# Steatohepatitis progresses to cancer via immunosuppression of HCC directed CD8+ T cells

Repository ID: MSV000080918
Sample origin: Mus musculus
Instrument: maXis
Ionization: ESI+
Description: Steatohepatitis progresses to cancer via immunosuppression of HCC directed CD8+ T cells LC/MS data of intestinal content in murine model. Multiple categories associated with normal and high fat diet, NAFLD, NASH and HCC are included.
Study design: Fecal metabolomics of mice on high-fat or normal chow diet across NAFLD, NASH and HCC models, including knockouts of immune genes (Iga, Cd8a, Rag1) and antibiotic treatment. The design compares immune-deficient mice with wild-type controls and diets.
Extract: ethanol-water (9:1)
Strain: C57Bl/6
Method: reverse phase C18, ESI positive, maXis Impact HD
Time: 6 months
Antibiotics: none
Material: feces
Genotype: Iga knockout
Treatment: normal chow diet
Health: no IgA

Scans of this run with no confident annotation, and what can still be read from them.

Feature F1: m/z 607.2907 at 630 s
184.0724	3	C7H10N3O3+
327.2289	3
339.2204	4	C22H29NO2+•
431.1827	3	C25H25N3O4+•
433.2037	6
435.2457	3	C30H31N2O+
445.2069	3
447.2130	6
448.2245	3	C26H30N3O4+
460.2301	5	C32H30NO2+
461.2328	7
505.2314	3
507.2738	3
519.2393	4	C32H31N4O3+ (C4H8O2 lost)
533.2563	15	C33H33N4O3+ (C3H6O2 lost)
534.2513	5	C34H34N2O4+•
535.2671	8
536.2817	4	C35H38NO4+ (CHN3O lost)
605.3555	8
605.4235	3
605.4750	15
607.2912	100	precursor
Result: Likely formula C36H38N4O5 ([M+H]+, ion C36H39N4O5+). This scan alone may not settle the call.

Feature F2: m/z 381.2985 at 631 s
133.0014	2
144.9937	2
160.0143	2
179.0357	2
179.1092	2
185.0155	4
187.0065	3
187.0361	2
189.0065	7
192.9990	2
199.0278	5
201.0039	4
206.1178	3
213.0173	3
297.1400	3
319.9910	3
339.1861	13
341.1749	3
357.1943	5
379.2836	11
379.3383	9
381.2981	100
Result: Best ion formula, uncertain: C21H42NaO4+. This scan alone may not settle the call.

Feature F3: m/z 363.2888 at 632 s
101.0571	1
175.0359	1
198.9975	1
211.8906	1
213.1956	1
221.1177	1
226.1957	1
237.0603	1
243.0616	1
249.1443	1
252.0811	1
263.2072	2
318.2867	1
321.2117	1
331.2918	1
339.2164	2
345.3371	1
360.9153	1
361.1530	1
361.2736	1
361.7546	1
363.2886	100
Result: Best ion formula, uncertain: C21H40NaO3+. This ion alone may not settle the call.

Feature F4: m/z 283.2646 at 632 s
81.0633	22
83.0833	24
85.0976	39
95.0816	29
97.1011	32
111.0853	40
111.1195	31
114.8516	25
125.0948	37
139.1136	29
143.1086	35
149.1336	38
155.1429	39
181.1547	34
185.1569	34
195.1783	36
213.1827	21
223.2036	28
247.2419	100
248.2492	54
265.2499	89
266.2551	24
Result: Ion formula C18H35O2+; adduct and structure open. Much of the strong signal is not assigned to this ion.

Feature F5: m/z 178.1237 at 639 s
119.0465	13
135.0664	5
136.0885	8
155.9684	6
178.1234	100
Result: Ion formula C11H16NO+; adduct and structure open. This scan alone may not settle the call.

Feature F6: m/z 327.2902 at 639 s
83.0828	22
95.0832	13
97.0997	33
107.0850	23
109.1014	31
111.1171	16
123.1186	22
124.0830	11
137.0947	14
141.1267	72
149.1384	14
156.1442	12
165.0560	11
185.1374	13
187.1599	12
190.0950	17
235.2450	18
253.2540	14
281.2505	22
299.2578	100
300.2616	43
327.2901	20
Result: Best ion formula, uncertain: C20H39O3+.

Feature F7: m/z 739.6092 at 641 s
184.0725	11	C9H12O4+•
304.2631	2
379.2808	3
381.3004	100	C23H41O4+
382.3006	23
737.4902	3
Result: Ion formula C42H84NaO8+; adduct and structure open. This scan alone may not settle the call.

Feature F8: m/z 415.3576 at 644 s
97.1006	3
125.1315	4
139.1479	3
151.0761	100	C9H11O2+
152.0807	6
177.0934	3
188.1208	3
191.1069	16	C12H15O2+
205.1291	4
219.1375	3
233.1552	3
395.3322	3
413.3400	3
415.3607	10	precursor
Result: Best ion formula, uncertain: C28H47O2+. Likely class: Prenol lipids.
Chance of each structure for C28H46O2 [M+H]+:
- CC(C)=CCCC(C)CCCC(C)CCCC1(C)CCc2cc(O)c(C)c(C)c2O1: 0.28
- CC(C)=CCCC(C)CCCC(C)CCCC1(C)CCc2c(C)c(O)cc(C)c2O1: 0.13
- something else: 0.59

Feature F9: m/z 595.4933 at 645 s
81.0680	7
95.0845	6
109.1000	6
121.1018	4	C9H13+
135.1197	7
137.1313	5
147.1183	5
161.1317	4
163.1451	4
165.1269	6	C11H17O+
179.1432	7	C12H19O+
243.2119	8	C18H27+
261.2213	13	C18H29O+
263.2339	6
264.2416	4
279.2328	100	C18H31O2+
280.2346	17
281.2490	13	C18H33O2+
297.2438	40	C18H33O3+
298.2484	7
299.2576	11	C18H35O3+
593.4759	12
Result: Likely formula C36H66O6 ([M+H]+, ion C36H67O6+).
Chance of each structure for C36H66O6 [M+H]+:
- CCCCCCC(O)CC1OC1CCCCCCCC(=O)OC(CC=CCCCCCCCC(=O)O)CCCCCC: 0.07
- something else: 0.93

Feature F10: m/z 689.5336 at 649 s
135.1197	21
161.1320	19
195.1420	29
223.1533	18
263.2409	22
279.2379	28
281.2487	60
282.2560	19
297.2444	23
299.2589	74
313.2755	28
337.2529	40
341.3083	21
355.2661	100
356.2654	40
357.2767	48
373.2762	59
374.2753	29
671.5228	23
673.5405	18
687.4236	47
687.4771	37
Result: Best ion formula, uncertain: C42H73O7+. This scan alone may not settle the call.

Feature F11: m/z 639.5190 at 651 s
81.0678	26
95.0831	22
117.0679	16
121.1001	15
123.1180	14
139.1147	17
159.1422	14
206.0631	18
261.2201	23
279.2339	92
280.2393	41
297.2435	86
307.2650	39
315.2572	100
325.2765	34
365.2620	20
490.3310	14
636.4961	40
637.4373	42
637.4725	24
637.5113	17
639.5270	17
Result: No formula scored well. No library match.

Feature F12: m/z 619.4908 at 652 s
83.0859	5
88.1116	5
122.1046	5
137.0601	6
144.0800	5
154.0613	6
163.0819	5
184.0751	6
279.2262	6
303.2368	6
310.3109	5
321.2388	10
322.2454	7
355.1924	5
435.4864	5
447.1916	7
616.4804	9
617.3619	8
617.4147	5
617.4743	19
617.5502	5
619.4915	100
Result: Best ion formula, uncertain: C36H68NaO6+. This ion alone may not settle the call.

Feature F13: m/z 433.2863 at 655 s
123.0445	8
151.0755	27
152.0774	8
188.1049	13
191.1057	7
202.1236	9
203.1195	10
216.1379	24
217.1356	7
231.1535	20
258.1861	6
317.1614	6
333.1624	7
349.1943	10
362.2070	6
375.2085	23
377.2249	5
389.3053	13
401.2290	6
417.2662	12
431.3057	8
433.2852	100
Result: Best ion formula, uncertain: C28H37N2O2+.

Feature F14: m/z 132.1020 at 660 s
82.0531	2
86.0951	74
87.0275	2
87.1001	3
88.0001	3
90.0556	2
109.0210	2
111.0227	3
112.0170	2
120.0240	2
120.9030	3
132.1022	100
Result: Ion formula C6H14NO2+; adduct and structure open. This scan alone may not settle the call.

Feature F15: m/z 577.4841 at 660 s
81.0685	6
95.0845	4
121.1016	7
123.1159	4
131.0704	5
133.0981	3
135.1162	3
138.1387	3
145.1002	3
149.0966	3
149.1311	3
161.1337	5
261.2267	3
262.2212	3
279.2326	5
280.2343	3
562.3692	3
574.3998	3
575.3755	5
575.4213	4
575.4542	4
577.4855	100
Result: Best ion formula, uncertain: C36H65O5+.

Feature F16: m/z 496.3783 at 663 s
141.0556	6	C7H9O3+
155.0119	7
189.1172	6
195.8438	7
197.0807	6
217.1490	5
230.1584	9
243.1601	9
245.1772	5
284.1210	7
289.0432	5
300.2319	100	C20H30NO+
301.2360	34
357.2091	6
372.2611	7
383.2552	5
412.4033	7
480.3490	15	C31H46NO3+ (CH4 lost)
482.3733	6
493.3232	5
494.3729	8
496.3797	85
Result: Best ion formula, uncertain: C32H50NO3+. This scan alone may not settle the call.

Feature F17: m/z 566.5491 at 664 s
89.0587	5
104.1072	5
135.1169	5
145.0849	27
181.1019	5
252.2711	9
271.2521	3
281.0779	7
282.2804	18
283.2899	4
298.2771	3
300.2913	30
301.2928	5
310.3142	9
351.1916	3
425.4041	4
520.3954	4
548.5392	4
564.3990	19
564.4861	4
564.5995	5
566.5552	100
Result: Best ion formula, uncertain: C36H72NO3+. This scan alone may not settle the call.

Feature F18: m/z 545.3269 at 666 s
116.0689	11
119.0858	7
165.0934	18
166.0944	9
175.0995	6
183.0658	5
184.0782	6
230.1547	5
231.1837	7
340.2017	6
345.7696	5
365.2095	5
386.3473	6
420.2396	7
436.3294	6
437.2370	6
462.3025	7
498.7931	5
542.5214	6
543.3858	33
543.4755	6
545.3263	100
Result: Fragments with one fitting formula: 119.0858 C9H11+. No formula scored well. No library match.

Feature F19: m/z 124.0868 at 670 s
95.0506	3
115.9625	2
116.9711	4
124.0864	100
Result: Best ion formula, uncertain: C6H10N3+. This scan alone may not settle the call.

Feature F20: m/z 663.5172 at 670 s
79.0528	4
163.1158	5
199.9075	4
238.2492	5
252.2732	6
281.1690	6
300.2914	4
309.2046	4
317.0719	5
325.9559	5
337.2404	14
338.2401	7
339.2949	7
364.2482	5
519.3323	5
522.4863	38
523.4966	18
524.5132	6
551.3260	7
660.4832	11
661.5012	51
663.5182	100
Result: Best ion formula, uncertain: C36H73NO7P+. What was isolated is the M+1 isotope of that ion.

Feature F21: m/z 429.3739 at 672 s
163.0786	2
165.0922	100	C10H13O2+
166.0956	10
175.1083	3
179.1120	3
205.1200	5
409.3505	3
427.3575	20
427.3959	4
429.3713	3	precursor
Result: Ion formula C29H49O2+; adduct and structure open. This scan alone may not settle the call.

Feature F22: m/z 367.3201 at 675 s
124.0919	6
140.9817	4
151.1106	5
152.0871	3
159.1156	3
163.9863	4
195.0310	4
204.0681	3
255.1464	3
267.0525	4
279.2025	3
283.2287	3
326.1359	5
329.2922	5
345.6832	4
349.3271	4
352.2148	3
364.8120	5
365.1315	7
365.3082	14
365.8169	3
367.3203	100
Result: Best ion formula, uncertain: C21H44NaO3+. This scan alone may not settle the call.
